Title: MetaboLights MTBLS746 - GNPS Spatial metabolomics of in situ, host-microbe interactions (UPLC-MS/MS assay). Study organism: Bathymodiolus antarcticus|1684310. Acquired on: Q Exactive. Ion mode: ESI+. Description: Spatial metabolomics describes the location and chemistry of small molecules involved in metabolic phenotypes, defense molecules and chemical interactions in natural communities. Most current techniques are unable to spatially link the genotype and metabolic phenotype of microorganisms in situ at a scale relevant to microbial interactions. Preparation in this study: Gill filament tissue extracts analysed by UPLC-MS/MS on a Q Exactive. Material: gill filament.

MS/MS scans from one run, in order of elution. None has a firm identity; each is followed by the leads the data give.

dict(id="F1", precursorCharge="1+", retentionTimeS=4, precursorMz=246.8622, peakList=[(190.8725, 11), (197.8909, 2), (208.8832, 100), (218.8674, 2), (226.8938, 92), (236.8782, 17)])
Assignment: Reads as inorganic or metal-containing ion.

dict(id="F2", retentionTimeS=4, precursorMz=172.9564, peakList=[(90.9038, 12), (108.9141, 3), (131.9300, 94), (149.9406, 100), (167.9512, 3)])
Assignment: Reads as inorganic or metal-containing ion.

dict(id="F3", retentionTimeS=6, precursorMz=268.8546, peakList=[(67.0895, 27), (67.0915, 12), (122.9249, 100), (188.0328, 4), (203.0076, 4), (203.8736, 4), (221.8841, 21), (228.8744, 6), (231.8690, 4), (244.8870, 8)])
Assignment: Reads as inorganic or metal-containing ion.

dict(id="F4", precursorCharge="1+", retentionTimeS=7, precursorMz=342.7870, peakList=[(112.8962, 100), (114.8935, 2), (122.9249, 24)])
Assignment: Reads as inorganic or metal-containing ion.

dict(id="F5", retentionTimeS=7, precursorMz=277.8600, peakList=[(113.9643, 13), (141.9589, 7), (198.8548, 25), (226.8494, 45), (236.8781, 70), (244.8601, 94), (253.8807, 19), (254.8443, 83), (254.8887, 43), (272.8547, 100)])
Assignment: Reads as inorganic or metal-containing ion.

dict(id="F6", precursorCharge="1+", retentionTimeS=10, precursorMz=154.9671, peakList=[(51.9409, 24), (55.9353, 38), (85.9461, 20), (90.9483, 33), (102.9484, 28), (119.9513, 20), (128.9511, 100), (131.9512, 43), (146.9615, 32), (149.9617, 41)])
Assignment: Reads as inorganic or metal-containing ion.

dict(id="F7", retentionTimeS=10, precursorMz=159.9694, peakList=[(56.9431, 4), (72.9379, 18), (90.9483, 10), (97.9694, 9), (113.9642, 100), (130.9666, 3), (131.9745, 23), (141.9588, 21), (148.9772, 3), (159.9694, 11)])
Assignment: Reads as inorganic or metal-containing ion.

dict(id="F8", precursorCharge="1+", retentionTimeS=19, precursorMz=399.3468, peakList=[(55.0550, 5, "C4H7+"), (57.0707, 35, "C4H9+"), (71.0863, 78, "C5H11+"), (85.1018, 51, "C6H13+"), (101.0602, 48, "C5H9O2+"), (111.0445, 53, "C6H7O2+"), (129.0549, 100, "C6H9O3+"), (130.9353, 5), (147.0653, 36, "C6H11O4+"), (181.9072, 6)])
Assignment: Ion C24H47O4+, likely [M+H]+ of C24H46O4; structure open. Class: Fatty Acyls.
Ranked candidates for C24H46O4 [M+H]+: bis(7-methyloctyl) hexanedioate, CC(C)CCCCCCOC(=O)CCCCC(=O)OCCCCCCC(C)C: 16%; dinonyl hexanedioate, CCCCCCCCCOC(=O)CCCCC(=O)OCCCCCCCCC: 3%; not listed: 81%

dict(id="F9", retentionTimeS=34, precursorMz=177.1275, peakList=[(59.0500, 18, "C3H7O+"), (66.9141, 1), (98.9847, 6), (117.0702, 1, "C9H9+ loss of C3H8O"), (119.0859, 3, "C9H11+ loss of C3H6O"), (131.0858, 3, "C10H11+ loss of C2H6O"), (149.0235, 2), (149.0963, 4, "C10H13O+ loss of C2H4"), (159.1170, 11, "C12H15+ loss of H2O"), (177.1276, 100, "C12H17O+ (precursor)")])
Assignment: Ion C12H17O+, likely [M+H]+ of C12H16O; structure open.

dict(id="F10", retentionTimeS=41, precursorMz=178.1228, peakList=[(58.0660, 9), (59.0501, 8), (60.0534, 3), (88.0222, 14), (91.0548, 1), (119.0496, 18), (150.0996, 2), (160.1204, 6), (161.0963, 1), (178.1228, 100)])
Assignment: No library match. No confident formula. Neutral losses: C3H9N to 119.0496. Fragments with one fitting formula: 91.0548 C7H7+.

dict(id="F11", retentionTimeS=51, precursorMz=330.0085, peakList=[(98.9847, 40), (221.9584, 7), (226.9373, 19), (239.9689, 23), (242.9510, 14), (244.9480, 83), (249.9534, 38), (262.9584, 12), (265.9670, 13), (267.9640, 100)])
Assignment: Reads as inorganic or metal-containing ion.

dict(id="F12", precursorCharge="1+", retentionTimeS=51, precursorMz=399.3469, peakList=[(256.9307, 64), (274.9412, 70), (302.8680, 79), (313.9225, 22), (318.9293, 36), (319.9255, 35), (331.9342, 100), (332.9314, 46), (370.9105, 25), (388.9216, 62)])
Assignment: Ion C24H47O4+, likely [M+H]+ of C24H46O4; structure open. Some main peaks are unassigned, so the spectrum may be mixed.

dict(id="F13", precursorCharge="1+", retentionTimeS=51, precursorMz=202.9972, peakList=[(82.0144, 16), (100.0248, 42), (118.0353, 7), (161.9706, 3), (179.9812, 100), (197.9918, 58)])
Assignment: Probably not a sample metabolite as such: magnesium adduct ion, MgC4H7N2O4S+.

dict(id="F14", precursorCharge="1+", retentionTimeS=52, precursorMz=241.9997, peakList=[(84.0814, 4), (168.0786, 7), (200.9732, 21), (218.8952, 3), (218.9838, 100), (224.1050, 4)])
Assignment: Reads as inorganic or metal-containing ion.

dict(id="F15", precursorCharge="1+", retentionTimeS=61, precursorMz=296.0661, peakList=[(86.0971, 17, "C5H12N+"), (104.1075, 100, "C5H14NO+ choline"), (179.0052, 5), (236.9927, 34, "C5H11KO6P+ loss of C3H9N"), (296.0662, 15, "C8H20KNO6P+ (precursor)")])
Assignment: [M+K]+ of C8H20NO6P, probably Glycero-3-phosphocholine, C[N+](C)(C)CCOP(=O)([O-])OCC(O)CO.
Ranked candidates for C8H20NO6P [M+K]+: Glycero-3-phosphocholine, C[N+](C)(C)CCOP(=O)([O-])OCC(O)CO: 87%; not listed: 13%

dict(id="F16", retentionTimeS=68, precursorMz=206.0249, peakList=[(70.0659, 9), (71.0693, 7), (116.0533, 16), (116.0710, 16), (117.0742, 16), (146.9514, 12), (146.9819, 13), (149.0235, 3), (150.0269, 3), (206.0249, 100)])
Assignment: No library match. No confident formula. Neutral losses: C3H9N to 146.9514. Fragments with one fitting formula: 70.0659 C4H8N+. Possible markers: 70.0659 (proline immonium).

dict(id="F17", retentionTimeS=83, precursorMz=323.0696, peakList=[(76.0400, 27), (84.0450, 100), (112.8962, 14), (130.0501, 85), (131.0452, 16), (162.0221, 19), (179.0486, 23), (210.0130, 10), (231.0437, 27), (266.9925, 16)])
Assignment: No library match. Tentative formulas, best first: C14H15N2O5S+ (69% of fragment height). If right, neutral C14H14N2O5S, [M+H]+. Under C14H15N2O5S+: assigned ions: 231.0437 C8H11N2O4S+, 162.0221 C5H8NO3S+, 131.0452 C4H7N2O3+, 130.0501 C5H8NO3+, 84.0450 C4H6NO+, 76.0400 C2H6NO2+.

dict(id="F18", retentionTimeS=91, precursorMz=175.1192, peakList=[(60.0565, 34), (67.0665, 6), (70.0659, 24, "C4H8N+"), (98.9847, 100), (112.0874, 4), (116.0710, 34, "C5H10NO2+ loss of CH5N3"), (130.0978, 12, "C5H12N3O+ loss of CH3NO"), (133.9270, 4), (158.0926, 12, "C6H12N3O2+ loss of NH3"), (175.1192, 75, "C6H15N4O2+ (precursor)")])
Assignment: Ion formula C6H15N4O2+; adduct and structure open.

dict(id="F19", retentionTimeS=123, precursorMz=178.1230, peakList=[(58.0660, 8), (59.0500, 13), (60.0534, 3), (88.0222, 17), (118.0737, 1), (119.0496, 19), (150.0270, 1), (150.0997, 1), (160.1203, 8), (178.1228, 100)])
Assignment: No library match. No confident formula. Neutral losses: C3H9N to 119.0496.

dict(id="F20", precursorCharge="1+", retentionTimeS=149, precursorMz=235.1696, peakList=[(57.0708, 8, "C4H9+"), (101.0601, 1, "C5H9O2+"), (118.0866, 1), (119.8373, 1), (135.0835, 1), (158.0745, 1), (179.1069, 12, "C11H15O2+ loss of C4H8"), (217.1947, 1), (231.0242, 1), (235.1695, 100, "C15H23O2+ (precursor)")])
Assignment: [M+H]+ of C15H22O2; a weak lead is 3,5-Ditert-butyl-4-hydroxybenzaldehyde, CC(C)(C)c1cc(C=O)cc(C(C)(C)C)c1O or something close to it.
Ranked candidates for C15H22O2 [M+H]+: 3,5-Ditert-butyl-4-hydroxybenzaldehyde, CC(C)(C)c1cc(C=O)cc(C(C)(C)C)c1O: 42%; 3,5-Di-tert-butylsalicylaldehyde, CC(C)(C)c1cc(C=O)c(O)c(C(C)(C)C)c1: 6%; not listed: 52%

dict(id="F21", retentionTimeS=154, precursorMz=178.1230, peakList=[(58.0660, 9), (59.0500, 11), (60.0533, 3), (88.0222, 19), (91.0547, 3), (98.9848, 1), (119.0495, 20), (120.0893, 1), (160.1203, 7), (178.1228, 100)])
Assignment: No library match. No confident formula. Neutral losses: C3H9N to 119.0495. Fragments with one fitting formula: 91.0547 C7H7+.

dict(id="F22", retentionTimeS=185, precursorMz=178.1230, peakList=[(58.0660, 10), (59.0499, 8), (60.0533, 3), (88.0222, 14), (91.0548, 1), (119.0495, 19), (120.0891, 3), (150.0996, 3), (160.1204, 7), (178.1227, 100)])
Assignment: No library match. No confident formula. Neutral losses: C3H9N to 119.0495. Fragments with one fitting formula: 91.0548 C7H7+, 59.0499 C3H7O+.

dict(id="F23", retentionTimeS=238, precursorMz=177.1278, peakList=[(59.0500, 17, "C3H7O+"), (91.0547, 1, "C7H7+ loss of C5H10O"), (98.9847, 5), (117.0702, 1, "C9H9+ loss of C3H8O"), (119.0858, 2, "C9H11+ loss of C3H6O"), (131.0856, 3, "C10H11+ loss of C2H6O"), (149.0235, 3), (149.0961, 4, "C10H13O+ loss of C2H4"), (159.1169, 10, "C12H15+ loss of H2O"), (177.1275, 100, "C12H17O+ (precursor)")])
Assignment: Ion C12H17O+, likely [M+H]+ of C12H16O; structure open.

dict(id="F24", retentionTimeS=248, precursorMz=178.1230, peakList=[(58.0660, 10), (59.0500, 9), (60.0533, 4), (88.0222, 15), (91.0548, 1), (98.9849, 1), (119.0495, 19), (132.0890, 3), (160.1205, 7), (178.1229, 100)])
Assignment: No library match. No confident formula. Neutral losses: C3H9N to 119.0495. Fragments with one fitting formula: 91.0548 C7H7+.

dict(id="F25", precursorCharge="1+", retentionTimeS=254, precursorMz=399.3474, peakList=[(57.0707, 38, "C4H9+"), (66.8820, 30), (66.8841, 41), (71.0862, 93, "C5H11+"), (85.1018, 48, "C6H13+"), (97.9263, 7), (101.0602, 50, "C5H9O2+"), (111.0446, 100, "C6H7O2+"), (129.0550, 64, "C6H9O3+"), (147.0654, 28, "C6H11O4+")])
Assignment: Ion C24H47O4+, likely [M+H]+ of C24H46O4; structure open.
Ranked candidates for C24H46O4 [M+H]+: bis(7-methyloctyl) hexanedioate, CC(C)CCCCCCOC(=O)CCCCC(=O)OCCCCCCC(C)C: 16%; dinonyl hexanedioate, CCCCCCCCCOC(=O)CCCCC(=O)OCCCCCCCCC: 3%; not listed: 81%

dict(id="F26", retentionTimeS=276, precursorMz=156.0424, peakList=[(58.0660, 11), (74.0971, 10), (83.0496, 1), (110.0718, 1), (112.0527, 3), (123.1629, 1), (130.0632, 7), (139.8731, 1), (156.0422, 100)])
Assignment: Tentative composition C5H11KNO2+.

dict(id="F27", precursorCharge="1+", retentionTimeS=285, precursorMz=399.3472, peakList=[(57.0707, 39, "C4H9+"), (71.0863, 100, "C5H11+"), (72.9385, 6), (83.0499, 7, "C5H7O+"), (85.1018, 57, "C6H13+"), (101.0601, 53, "C5H9O2+"), (111.0444, 94, "C6H7O2+"), (129.0548, 82, "C6H9O3+"), (147.0654, 24, "C6H11O4+"), (237.2205, 7)])
Assignment: Ion C24H47O4+, likely [M+H]+ of C24H46O4; structure open.
Ranked candidates for C24H46O4 [M+H]+: bis(7-methyloctyl) hexanedioate, CC(C)CCCCCCOC(=O)CCCCC(=O)OCCCCCCC(C)C: 16%; dinonyl hexanedioate, CCCCCCCCCOC(=O)CCCCC(=O)OCCCCCCCCC: 3%; not listed: 81%

dict(id="F28", precursorCharge="1+", retentionTimeS=318, precursorMz=399.3472, peakList=[(55.0551, 8, "C4H7+"), (57.0708, 32, "C4H9+"), (71.0863, 100, "C5H11+"), (79.9136, 6), (85.1018, 36, "C6H13+"), (101.0602, 42, "C5H9O2+"), (111.0445, 70, "C6H7O2+"), (129.0549, 93, "C6H9O3+"), (147.0652, 40, "C6H11O4+"), (204.8488, 6)])
Assignment: Ion C24H47O4+, likely [M+H]+ of C24H46O4; structure open.
Ranked candidates for C24H46O4 [M+H]+: bis(7-methyloctyl) hexanedioate, CC(C)CCCCCCOC(=O)CCCCC(=O)OCCCCCCC(C)C: 16%; dinonyl hexanedioate, CCCCCCCCCOC(=O)CCCCC(=O)OCCCCCCCCC: 3%; not listed: 81%

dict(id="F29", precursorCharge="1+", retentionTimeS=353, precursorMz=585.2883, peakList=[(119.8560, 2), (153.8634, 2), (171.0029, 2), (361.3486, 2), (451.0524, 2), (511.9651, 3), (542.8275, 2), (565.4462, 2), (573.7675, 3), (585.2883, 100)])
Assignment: Tentative composition C24H50KO13+. Another ion of the same compound would help confirm this.

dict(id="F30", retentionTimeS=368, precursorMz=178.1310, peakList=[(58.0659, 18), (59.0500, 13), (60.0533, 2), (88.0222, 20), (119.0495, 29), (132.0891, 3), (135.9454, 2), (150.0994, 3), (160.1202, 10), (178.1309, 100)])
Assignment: Tentative composition C12H17O+. The selected precursor is its M+1 isotope peak.

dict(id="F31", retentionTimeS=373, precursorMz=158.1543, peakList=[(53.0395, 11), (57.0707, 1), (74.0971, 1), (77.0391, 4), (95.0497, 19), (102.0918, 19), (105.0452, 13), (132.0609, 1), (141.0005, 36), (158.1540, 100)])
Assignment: Ion C9H20NO+, likely [M+H]+ of C9H19NO; structure open.

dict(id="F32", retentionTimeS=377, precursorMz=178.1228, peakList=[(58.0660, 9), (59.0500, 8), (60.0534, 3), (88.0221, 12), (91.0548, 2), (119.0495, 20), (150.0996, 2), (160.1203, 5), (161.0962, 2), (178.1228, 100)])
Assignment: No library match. No confident formula. Neutral losses: C3H9N to 119.0495. Fragments with one fitting formula: 91.0548 C7H7+.

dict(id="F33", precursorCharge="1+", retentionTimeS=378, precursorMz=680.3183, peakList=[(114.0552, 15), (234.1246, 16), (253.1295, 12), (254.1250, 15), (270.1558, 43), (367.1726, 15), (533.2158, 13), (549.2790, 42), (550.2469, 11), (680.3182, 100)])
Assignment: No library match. No confident formula. Fragments with one fitting formula: 114.0552 C5H8NO2+.

dict(id="F34", precursorCharge="1+", retentionTimeS=386, precursorMz=399.3473, peakList=[(57.0707, 45, "C4H9+"), (66.8874, 62), (71.0862, 100, "C5H11+"), (83.0497, 9, "C5H7O+"), (85.1017, 55, "C6H13+"), (101.0603, 60, "C5H9O2+"), (111.0445, 79, "C6H7O2+"), (129.0549, 82, "C6H9O3+"), (147.0653, 38, "C6H11O4+"), (389.3539, 6)])
Assignment: Ion C24H47O4+, likely [M+H]+ of C24H46O4; structure open.
Ranked candidates for C24H46O4 [M+H]+: bis(7-methyloctyl) hexanedioate, CC(C)CCCCCCOC(=O)CCCCC(=O)OCCCCCCC(C)C: 16%; dinonyl hexanedioate, CCCCCCCCCOC(=O)CCCCC(=O)OCCCCCCCCC: 3%; not listed: 81%
